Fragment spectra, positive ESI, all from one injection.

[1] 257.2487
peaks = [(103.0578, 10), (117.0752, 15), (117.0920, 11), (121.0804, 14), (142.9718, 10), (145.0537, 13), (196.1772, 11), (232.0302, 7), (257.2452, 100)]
Best ion formula, uncertain: C16H33O2+. A better scan would help confirm this. RT 7.5 min.

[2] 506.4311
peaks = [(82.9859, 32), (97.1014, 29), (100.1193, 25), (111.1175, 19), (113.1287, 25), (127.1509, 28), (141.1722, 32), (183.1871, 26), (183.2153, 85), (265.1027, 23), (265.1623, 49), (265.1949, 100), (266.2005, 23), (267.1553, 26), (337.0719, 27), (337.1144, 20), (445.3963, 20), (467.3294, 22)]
By mass alone: 111.1175 C8H15+, 97.1014 C7H13+. RT 9.6 min.

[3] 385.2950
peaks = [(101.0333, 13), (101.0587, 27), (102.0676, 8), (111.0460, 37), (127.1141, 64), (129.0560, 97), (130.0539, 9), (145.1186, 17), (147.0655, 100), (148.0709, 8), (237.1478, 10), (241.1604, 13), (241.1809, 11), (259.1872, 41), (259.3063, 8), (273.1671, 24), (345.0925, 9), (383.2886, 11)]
Likely formula C22H40O5 ([M+H]+, ion C22H41O5+). Estimated probability 0.77. RT 7.2 min.
Fragment ions: 273.1671: C14H25O5+; 241.1809: C14H25O3+; 147.0655: C6H11O4+; 129.0560: C6H9O3+; 101.0587: C5H9O2+

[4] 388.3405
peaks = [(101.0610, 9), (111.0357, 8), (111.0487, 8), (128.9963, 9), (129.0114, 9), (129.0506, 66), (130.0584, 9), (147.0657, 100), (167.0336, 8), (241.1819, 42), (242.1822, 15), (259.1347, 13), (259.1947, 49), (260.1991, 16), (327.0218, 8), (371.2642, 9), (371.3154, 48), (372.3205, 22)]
Best ion formula, uncertain: C22H46NO4+. This ion alone may not settle the call. RT 8.4 min.

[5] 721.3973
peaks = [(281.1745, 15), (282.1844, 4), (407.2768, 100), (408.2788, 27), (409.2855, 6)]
Formula candidates: C42H57O10+ (score 0.10, explains 97%). RT 7.0 min.

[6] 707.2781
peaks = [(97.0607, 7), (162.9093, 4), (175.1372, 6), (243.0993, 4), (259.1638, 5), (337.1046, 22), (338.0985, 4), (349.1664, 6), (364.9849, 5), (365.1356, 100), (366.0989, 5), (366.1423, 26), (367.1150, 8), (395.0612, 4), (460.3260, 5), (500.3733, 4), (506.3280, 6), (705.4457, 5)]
Best ion formula, uncertain: C40H44NaO10+. This ion alone may not settle the call. Estimated probability 0.55. RT 8.1 min.
Fragment ions: 349.1664: C19H25O6+; 97.0607: C4H10NaO+

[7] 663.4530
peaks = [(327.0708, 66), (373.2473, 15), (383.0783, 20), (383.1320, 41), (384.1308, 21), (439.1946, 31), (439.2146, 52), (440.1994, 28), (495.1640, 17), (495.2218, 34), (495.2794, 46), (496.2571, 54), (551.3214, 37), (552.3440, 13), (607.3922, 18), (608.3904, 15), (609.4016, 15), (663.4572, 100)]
Best ion formula, uncertain: C42H64O4P+. A better scan would help confirm this. Some main peaks are unassigned, so the spectrum may be mixed. RT 9.8 min.

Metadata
Acquired on: maXis
Method: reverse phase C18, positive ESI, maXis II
Run type: blank
Data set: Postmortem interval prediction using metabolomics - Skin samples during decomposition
